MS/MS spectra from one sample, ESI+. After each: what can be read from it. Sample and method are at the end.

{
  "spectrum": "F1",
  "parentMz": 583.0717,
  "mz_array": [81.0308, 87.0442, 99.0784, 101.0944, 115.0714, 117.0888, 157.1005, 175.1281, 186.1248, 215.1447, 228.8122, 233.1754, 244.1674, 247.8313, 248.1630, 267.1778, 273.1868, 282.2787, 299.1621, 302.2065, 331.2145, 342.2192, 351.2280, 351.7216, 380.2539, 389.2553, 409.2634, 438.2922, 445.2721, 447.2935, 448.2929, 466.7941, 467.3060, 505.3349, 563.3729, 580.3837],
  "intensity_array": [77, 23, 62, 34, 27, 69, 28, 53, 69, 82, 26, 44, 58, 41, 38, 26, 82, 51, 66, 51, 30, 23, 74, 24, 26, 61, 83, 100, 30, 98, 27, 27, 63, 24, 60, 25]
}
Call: Fragments with one fitting formula: 157.1005 C12H13+, 87.0442 C4H7O2+. Eluted at 9.2 min.

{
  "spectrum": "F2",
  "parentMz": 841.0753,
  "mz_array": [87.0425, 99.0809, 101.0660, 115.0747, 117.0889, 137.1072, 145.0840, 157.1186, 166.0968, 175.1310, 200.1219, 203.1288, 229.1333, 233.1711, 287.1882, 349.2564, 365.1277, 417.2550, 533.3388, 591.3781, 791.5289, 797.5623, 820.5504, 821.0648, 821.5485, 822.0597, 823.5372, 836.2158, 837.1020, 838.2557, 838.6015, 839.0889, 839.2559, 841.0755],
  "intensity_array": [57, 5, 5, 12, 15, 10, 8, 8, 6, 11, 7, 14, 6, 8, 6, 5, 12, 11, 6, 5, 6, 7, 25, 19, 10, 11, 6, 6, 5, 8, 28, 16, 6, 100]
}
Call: Neutral losses: HF to 821.0648. Fragments with one fitting formula: 166.0968 C8H12N3O+, 137.1072 C8H13N2+, 115.0747 C6H11O2+. Eluted at 9.2 min.

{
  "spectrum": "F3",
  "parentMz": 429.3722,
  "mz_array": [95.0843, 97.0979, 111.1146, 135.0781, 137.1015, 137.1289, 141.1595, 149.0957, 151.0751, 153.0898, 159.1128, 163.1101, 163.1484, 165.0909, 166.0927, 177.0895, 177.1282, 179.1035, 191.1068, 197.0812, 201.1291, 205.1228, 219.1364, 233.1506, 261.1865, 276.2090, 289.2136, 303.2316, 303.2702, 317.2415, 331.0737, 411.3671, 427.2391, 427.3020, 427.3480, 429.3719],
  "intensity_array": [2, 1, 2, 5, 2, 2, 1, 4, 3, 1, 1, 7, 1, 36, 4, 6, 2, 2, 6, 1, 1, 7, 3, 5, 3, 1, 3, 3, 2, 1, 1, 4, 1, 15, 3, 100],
  "ion": ["C7H11+", "", "", "", "", "", "", "C10H13O+", "C9H11O2+", "C9H13O2+", "", "C11H15O+", "", "C10H13O2+", "", "C11H13O2+", "", "", "C12H15O2+", "", "", "", "C14H19O2+", "", "", "", "C19H29O2+", "C20H31O2+", "", "", "", "", "", "", "", "C29H49O2+ precursor"]
}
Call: The ion is C29H49O2+. This scan alone may not settle the call. Eluted at 9.2 min.

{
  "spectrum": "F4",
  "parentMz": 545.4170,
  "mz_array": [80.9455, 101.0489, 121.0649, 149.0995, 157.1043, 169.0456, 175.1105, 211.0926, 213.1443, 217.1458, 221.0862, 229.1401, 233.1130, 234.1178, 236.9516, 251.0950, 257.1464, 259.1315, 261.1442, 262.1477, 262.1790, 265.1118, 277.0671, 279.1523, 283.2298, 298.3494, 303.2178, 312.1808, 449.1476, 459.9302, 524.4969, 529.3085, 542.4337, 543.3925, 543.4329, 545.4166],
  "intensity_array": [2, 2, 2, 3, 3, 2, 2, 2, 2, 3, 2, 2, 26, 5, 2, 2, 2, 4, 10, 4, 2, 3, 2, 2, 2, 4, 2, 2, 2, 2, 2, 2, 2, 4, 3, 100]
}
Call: Best ion formula, uncertain: C34H57O5+. This scan alone may not settle the call. Eluted at 9.2 min.

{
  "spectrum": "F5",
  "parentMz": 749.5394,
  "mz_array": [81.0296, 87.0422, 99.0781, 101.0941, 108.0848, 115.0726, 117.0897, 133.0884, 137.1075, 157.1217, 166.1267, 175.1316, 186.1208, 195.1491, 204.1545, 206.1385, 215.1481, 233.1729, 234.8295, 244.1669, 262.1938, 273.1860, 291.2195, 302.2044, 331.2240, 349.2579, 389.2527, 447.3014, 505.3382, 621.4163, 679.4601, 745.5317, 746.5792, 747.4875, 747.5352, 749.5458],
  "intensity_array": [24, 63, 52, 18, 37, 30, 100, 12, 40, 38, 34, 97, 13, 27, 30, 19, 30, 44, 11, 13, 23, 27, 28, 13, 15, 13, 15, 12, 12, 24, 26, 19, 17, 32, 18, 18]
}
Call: Fragments with one fitting formula: 157.1217 C9H17O2+, 137.1075 C8H13N2+. Eluted at 9.3 min.

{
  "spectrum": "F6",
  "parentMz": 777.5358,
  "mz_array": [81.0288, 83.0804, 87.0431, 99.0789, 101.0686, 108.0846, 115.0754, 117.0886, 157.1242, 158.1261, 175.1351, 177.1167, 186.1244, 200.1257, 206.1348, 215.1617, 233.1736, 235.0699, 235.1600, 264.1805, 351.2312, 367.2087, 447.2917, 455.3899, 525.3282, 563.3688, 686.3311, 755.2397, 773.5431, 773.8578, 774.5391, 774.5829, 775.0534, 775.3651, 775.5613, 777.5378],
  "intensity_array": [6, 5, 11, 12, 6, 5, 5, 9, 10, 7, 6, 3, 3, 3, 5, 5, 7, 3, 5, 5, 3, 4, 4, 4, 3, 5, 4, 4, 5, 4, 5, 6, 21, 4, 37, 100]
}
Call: Fragments with one fitting formula: 115.0754 C6H11O2+, 87.0431 C4H7O2+. Eluted at 9.3 min.

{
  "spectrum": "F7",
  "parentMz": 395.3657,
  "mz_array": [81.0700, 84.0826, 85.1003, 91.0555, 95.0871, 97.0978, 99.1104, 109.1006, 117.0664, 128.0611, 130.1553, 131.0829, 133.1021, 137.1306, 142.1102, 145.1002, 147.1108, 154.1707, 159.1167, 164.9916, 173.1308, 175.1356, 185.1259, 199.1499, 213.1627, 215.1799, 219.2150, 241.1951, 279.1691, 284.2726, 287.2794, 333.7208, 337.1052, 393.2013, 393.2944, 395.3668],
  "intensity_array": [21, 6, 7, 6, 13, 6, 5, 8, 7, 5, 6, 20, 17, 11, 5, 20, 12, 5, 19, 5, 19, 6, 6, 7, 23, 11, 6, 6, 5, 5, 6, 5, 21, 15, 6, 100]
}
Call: Fragments with one fitting formula: 159.1167 C12H15+, 145.1002 C11H13+, 109.1006 C8H13+, 85.1003 C6H13+, 81.0700 C6H9+. Eluted at 9.3 min.

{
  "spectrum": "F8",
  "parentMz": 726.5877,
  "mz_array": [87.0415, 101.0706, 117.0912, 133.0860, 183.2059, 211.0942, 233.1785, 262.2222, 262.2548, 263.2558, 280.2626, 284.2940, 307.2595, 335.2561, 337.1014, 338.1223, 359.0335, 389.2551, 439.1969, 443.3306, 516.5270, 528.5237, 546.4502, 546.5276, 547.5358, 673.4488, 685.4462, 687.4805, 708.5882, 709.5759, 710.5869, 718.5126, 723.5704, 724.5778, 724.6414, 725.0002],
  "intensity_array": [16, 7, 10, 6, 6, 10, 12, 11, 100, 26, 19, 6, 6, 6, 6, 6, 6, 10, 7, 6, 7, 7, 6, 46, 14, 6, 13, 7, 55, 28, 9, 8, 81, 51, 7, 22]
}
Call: The ion is C42H80NO8+. This scan alone may not settle the call. Eluted at 9.3 min.

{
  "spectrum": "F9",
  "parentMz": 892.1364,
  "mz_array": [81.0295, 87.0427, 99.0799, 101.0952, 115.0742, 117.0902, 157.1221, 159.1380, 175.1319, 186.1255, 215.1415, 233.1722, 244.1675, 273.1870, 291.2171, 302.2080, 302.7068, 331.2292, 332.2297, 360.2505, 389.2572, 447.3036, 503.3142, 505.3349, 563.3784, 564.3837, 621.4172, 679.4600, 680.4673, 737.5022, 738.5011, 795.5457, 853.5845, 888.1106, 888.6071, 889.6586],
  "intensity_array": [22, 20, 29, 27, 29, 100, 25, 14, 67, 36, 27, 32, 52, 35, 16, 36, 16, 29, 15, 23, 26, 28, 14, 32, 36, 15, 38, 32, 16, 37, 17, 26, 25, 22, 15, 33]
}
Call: Fragments with one fitting formula: 159.1380 C9H19O2+, 157.1221 C9H17O2+, 99.0799 C6H11O+. Eluted at 9.3 min.

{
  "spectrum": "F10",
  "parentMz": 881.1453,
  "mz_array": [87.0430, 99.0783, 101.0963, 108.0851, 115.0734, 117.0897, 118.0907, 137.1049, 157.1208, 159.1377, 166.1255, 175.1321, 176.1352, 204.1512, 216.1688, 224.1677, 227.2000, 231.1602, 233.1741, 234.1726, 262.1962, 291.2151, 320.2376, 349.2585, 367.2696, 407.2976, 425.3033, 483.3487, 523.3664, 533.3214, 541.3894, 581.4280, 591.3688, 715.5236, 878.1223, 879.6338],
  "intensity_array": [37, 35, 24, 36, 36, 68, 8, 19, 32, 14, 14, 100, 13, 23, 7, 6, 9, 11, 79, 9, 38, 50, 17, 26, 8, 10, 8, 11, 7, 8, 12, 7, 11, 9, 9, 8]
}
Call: Fragments with one fitting formula: 159.1377 C9H19O2+, 101.0963 C6H13O+, 87.0430 C4H7O2+. Eluted at 9.3 min.

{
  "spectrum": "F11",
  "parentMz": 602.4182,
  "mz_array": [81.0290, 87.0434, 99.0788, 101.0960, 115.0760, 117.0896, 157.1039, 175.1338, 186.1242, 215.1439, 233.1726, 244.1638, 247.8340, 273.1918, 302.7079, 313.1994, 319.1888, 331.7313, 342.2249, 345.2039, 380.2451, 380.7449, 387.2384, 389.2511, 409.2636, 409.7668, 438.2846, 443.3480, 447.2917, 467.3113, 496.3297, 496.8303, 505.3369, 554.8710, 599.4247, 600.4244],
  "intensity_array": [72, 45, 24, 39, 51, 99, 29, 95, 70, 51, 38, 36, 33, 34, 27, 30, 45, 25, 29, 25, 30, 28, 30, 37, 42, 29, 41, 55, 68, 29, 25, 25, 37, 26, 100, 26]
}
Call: Fragments with one fitting formula: 101.0960 C6H13O+, 87.0434 C4H7O2+. Eluted at 9.3 min.

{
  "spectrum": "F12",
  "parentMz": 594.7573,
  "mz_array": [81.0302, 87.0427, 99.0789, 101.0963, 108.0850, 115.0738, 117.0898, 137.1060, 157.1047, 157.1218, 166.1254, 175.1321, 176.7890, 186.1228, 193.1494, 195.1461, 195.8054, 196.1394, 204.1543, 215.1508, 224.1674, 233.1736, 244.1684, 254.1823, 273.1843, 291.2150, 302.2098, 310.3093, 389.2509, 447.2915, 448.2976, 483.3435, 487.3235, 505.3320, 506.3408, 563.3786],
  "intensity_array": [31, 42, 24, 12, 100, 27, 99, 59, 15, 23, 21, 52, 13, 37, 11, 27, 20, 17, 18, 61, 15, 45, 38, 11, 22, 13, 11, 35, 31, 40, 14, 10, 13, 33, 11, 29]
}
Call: Fragments with one fitting formula: 157.1218 C9H17O2+, 137.1060 C8H13N2+, 101.0963 C6H13O+. Eluted at 9.4 min.

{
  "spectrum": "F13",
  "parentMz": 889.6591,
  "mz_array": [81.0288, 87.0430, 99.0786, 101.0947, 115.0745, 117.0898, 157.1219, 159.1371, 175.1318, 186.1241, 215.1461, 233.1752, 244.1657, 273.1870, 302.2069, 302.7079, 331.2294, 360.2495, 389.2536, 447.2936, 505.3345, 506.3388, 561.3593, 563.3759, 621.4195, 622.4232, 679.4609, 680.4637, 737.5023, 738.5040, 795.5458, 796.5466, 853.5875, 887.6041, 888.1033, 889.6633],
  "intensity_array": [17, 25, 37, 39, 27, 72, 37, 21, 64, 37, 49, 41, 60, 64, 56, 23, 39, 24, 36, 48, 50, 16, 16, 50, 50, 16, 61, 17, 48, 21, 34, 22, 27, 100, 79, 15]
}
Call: Fragments with one fitting formula: 159.1371 C9H19O2+, 157.1219 C9H17O2+, 87.0430 C4H7O2+. Eluted at 9.4 min.

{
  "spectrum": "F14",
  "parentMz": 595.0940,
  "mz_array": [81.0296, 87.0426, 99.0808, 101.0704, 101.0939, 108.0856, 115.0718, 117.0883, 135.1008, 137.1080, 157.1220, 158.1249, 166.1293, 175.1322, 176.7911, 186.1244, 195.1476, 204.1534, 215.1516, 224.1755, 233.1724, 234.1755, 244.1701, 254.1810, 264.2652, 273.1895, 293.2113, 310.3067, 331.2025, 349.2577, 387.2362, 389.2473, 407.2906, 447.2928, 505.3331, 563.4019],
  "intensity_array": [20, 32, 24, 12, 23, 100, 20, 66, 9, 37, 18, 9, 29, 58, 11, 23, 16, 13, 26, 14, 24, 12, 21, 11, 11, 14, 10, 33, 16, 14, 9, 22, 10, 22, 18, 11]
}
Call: Fragments with one fitting formula: 157.1220 C9H17O2+, 135.1008 C6H15O3+, 101.0704 C4H9N2O+. Eluted at 9.4 min.

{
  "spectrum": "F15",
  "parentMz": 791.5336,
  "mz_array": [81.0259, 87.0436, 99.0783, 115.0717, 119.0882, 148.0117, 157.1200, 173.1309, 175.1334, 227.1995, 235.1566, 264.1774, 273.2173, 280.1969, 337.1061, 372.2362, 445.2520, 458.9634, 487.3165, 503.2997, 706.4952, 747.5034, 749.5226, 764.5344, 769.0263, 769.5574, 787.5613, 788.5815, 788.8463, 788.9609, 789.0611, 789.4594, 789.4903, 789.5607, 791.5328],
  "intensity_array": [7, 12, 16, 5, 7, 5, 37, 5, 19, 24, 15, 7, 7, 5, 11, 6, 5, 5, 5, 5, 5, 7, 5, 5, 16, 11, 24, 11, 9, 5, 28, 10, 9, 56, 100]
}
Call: Fragments with one fitting formula: 173.1309 C13H17+, 87.0436 C4H7O2+. Eluted at 9.4 min.

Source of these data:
Organism: Homo sapiens
Acquired on: maXis
Preparation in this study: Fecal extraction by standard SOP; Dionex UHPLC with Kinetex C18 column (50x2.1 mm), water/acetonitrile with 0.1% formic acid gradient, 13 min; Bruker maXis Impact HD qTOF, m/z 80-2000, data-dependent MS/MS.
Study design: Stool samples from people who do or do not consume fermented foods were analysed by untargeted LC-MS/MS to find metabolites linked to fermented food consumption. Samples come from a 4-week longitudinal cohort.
Material: feces
Dataset: Danone fermentation study
